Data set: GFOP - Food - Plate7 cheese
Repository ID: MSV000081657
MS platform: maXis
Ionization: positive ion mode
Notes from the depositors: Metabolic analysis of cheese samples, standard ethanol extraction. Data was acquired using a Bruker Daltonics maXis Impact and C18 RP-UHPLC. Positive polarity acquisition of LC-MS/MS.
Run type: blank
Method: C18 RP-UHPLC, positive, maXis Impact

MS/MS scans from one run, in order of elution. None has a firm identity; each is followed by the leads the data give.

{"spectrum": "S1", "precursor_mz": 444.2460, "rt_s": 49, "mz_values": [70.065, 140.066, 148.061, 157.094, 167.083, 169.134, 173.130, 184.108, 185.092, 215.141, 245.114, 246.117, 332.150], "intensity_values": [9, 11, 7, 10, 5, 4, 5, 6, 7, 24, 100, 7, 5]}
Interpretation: Ion C19H34N5O7+, likely [M+H]+ of C19H33N5O7; structure open. A better scan would help confirm this. Estimated probability 0.81.
Possible structures for C19H33N5O7 [M+H]+ (probability): CCC(C)C(NC(=O)C(N)CO)C(=O)N1CCCC1C(=O)NC(CCC(N)=O)C(=O)O (in silico) 10%; CC(C)CC(NC(=O)C(N)CO)C(=O)N1CCCC1C(=O)NC(CCC(N)=O)C(=O)O (in silico) 5%; other 85%

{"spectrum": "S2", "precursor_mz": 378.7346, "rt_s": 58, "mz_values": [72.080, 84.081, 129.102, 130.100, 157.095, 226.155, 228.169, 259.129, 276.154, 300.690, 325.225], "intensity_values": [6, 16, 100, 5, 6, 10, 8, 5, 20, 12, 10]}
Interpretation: By mass alone: 84.081 C5H10N+, 72.080 C4H10N+. No formula scored well. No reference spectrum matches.

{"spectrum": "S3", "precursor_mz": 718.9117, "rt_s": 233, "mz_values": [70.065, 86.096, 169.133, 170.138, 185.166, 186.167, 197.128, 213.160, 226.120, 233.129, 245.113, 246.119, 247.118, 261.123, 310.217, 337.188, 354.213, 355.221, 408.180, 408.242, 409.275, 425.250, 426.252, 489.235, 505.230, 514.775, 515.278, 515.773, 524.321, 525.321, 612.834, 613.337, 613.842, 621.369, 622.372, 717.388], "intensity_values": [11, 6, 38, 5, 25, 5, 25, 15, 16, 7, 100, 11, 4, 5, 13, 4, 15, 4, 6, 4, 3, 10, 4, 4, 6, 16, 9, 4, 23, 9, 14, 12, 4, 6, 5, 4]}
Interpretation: By mass alone: 86.096 C5H12N+, 70.065 C4H8N+. No formula scored well. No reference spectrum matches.

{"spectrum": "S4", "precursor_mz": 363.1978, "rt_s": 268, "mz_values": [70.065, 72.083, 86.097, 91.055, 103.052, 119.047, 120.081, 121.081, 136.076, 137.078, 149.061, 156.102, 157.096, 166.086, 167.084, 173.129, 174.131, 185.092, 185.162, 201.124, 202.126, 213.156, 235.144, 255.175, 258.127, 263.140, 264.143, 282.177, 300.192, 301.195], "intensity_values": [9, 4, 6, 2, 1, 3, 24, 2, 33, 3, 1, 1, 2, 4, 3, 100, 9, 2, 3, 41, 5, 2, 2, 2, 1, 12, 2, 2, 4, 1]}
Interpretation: By mass alone: 136.076 C8H10NO+, 120.081 C8H10N+, 70.065 C4H8N+. No formula scored well. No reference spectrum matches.

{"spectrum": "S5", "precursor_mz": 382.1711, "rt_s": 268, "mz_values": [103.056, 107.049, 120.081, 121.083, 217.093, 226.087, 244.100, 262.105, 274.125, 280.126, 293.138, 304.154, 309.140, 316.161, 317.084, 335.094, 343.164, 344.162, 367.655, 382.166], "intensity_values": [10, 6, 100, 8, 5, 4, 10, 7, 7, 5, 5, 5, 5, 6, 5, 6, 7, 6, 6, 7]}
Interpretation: By mass alone: 120.081 C8H10N+, 107.049 C7H7O+. No formula scored well. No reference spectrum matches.

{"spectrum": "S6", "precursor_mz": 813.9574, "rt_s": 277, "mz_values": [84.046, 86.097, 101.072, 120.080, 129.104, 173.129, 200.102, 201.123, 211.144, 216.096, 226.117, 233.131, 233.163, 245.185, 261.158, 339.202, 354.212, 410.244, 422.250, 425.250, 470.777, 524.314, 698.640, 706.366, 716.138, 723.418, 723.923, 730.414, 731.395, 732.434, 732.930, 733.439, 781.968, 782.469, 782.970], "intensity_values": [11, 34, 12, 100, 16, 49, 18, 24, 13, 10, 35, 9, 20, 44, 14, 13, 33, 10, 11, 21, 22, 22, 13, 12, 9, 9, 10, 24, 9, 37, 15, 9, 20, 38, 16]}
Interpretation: By mass alone: 120.080 C8H10N+, 86.097 C5H12N+. No formula scored well. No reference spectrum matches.

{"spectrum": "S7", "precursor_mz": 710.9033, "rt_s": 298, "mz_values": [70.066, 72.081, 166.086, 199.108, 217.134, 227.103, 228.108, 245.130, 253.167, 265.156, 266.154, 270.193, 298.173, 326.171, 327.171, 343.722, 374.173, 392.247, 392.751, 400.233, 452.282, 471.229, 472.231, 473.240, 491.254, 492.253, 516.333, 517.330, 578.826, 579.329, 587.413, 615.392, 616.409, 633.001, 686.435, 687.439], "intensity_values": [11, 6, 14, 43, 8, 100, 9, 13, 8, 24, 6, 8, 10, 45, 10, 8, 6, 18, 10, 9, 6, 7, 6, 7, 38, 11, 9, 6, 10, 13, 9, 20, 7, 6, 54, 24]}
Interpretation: By mass alone: 72.081 C4H10N+, 70.066 C4H8N+. No formula scored well. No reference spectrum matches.

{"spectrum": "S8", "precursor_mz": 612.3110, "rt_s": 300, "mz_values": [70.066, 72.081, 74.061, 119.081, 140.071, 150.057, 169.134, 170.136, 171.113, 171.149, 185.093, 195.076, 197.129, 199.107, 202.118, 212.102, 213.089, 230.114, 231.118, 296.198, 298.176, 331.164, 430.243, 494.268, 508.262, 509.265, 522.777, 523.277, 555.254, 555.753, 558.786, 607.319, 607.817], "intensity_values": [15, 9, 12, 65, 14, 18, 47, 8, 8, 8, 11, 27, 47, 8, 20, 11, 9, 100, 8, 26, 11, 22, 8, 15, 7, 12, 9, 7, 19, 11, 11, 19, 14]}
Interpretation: By mass alone: 140.071 C7H10NO2+, 119.081 C4H11N2O2+, 70.066 C4H8N+. No formula scored well. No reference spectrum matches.

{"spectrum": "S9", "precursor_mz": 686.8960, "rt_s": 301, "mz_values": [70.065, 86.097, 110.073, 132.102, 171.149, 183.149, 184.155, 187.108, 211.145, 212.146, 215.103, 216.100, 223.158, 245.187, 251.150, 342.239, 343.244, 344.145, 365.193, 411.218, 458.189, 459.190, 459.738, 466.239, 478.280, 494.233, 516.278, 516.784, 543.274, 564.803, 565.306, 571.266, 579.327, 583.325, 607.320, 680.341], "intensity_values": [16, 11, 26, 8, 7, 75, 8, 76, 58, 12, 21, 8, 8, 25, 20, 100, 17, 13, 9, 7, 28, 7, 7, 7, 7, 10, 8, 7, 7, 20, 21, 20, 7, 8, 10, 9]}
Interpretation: By mass alone: 132.102 C6H14NO2+, 86.097 C5H12N+, 70.065 C4H8N+. No formula scored well. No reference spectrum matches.

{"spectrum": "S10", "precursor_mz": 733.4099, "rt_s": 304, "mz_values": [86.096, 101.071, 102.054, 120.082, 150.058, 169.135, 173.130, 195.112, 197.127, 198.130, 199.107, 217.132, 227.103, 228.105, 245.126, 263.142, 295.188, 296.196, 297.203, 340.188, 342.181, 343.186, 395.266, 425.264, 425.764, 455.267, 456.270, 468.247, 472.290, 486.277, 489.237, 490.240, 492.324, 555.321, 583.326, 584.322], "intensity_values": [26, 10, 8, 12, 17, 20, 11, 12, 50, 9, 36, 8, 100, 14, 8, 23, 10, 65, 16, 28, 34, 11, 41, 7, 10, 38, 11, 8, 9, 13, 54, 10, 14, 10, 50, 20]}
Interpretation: By mass alone: 102.054 C4H8NO2+, 101.071 C4H9N2O+, 86.096 C5H12N+. No formula scored well. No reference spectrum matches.

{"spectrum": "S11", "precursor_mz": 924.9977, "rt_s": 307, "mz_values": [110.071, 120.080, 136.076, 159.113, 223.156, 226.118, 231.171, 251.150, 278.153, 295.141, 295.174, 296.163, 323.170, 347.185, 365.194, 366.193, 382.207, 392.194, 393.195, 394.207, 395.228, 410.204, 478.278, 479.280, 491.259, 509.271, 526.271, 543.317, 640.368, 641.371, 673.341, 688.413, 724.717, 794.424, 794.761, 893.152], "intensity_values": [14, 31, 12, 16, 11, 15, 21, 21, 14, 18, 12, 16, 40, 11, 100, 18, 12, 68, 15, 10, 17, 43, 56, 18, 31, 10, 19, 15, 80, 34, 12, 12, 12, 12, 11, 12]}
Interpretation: By mass alone: 120.080 C8H10N+. No formula scored well. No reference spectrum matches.

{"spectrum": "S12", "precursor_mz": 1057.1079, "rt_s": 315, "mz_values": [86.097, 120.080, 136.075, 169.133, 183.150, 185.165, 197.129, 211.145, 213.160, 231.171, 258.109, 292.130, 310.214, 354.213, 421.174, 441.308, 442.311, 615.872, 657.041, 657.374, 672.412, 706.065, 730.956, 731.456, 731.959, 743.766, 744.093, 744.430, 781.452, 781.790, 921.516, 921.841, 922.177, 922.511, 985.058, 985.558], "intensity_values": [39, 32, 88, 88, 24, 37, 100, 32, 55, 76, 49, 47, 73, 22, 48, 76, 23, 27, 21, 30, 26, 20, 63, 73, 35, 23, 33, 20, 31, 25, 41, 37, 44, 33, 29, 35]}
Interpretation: By mass alone: 120.080 C8H10N+, 86.097 C5H12N+. No formula scored well. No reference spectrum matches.

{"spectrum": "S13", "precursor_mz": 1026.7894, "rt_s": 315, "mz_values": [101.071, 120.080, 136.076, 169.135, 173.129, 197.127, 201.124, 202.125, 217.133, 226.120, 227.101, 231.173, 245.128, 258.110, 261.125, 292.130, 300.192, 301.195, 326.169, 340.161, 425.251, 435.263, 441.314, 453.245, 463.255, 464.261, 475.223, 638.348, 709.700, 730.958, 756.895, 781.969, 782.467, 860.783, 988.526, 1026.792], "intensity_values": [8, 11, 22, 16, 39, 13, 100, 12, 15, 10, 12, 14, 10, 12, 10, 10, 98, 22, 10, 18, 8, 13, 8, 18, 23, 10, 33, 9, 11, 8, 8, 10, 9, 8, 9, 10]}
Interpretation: By mass alone: 136.076 C8H10NO+, 120.080 C8H10N+, 101.071 C4H9N2O+. No formula scored well. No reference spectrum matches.

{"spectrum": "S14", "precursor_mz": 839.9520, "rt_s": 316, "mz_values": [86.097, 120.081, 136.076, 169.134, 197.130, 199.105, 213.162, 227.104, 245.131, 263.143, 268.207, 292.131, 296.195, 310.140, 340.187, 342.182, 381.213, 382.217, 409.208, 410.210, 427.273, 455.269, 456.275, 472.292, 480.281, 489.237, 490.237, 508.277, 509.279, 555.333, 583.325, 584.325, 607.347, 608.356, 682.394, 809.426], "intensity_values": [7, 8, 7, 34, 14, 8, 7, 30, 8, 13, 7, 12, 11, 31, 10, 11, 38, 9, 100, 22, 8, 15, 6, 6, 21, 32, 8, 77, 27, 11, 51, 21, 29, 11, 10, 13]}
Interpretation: By mass alone: 136.076 C8H10NO+, 120.081 C8H10N+, 86.097 C5H12N+. No formula scored well. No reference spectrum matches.

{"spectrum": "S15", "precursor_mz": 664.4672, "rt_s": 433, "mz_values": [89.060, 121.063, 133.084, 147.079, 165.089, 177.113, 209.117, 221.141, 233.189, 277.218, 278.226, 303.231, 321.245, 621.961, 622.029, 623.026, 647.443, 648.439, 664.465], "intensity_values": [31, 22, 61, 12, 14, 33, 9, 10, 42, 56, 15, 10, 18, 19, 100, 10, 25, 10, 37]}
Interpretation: Losses from the precursor: NH3 to 647.443. Tentative composition C34H66NO11+. A better scan would help confirm this.

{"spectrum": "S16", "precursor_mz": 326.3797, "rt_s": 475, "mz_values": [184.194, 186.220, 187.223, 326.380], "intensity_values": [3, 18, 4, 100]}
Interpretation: Ion formula C22H48N+; adduct and structure open. A better scan would help confirm this.
